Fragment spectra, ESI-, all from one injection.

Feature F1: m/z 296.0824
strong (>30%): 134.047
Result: Tentatively 5'-methylthioadenosine, CSCC1OC(n2cnc3c(N)ncnc32)C(O)C1O (C11H15N5O3S, [M-H]-). tR 99 s.
Chance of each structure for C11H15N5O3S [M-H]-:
  5'-methylthioadenosine, CSCC1OC(n2cnc3c(N)ncnc32)C(O)C1O 52%
  something else 48%

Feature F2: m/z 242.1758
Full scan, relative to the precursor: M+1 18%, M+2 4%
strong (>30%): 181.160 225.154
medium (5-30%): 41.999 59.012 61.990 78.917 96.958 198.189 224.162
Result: The ion is C13H24NO3-. A better scan would help confirm this. tR 101 s.

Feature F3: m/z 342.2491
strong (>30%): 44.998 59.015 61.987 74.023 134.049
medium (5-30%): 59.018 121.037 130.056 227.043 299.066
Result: Low-mass fragments fit 74.023 C2H4NO2-, 59.015 C2H3O2-. Formula: undetermined. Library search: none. The spectrum may be mixed. tR 101 s.

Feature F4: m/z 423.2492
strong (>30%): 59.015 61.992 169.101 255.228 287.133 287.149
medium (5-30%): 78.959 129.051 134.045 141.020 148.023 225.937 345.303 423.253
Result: The ion is C20H40O7P-. A better scan would help confirm this. The spectrum may be mixed. tR 101 s.

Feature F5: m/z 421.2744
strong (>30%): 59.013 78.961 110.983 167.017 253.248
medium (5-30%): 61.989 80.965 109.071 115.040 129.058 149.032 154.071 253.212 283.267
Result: Low-mass fragments fit 115.040 C5H7O3-, 59.013 C2H3O2-. Formula: undetermined. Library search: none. The spectrum may be mixed. tR 102 s.

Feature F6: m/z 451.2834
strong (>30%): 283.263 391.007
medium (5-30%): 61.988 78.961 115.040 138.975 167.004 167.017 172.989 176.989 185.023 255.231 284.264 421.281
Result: Ion C22H44O7P-, likely [M-H]- of C22H45O7P; structure open. tR 102 s.
Chance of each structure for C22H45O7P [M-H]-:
  CCCCCCCCCCCCCCCCCC(=O)OCC(O)COP(=O)(O)OC 44%
  (2-methoxy-3-phosphonooxypropyl) octadecanoate, CCCCCCCCCCCCCCCCCC(=O)OCC(COP(=O)(O)O)OC 6%
  something else 50%

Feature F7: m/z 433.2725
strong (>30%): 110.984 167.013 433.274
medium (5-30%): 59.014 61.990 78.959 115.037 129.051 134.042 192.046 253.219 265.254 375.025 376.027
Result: Best ion formula, uncertain: C22H42O6P-. tR 107 s.

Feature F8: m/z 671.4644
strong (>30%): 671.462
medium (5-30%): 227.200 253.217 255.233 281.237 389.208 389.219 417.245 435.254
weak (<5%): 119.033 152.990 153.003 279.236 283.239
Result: Likely the lipid PA 34:2 (C37H69O8P, [M-H]-). tR 107 s.

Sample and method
Sample origin: Homo sapiens
Acquired on: ABI Sciex 6600 TripleTOF
Strain: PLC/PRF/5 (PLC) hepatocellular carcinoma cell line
Genotype: wild type
Material: Cultured cells
Sample: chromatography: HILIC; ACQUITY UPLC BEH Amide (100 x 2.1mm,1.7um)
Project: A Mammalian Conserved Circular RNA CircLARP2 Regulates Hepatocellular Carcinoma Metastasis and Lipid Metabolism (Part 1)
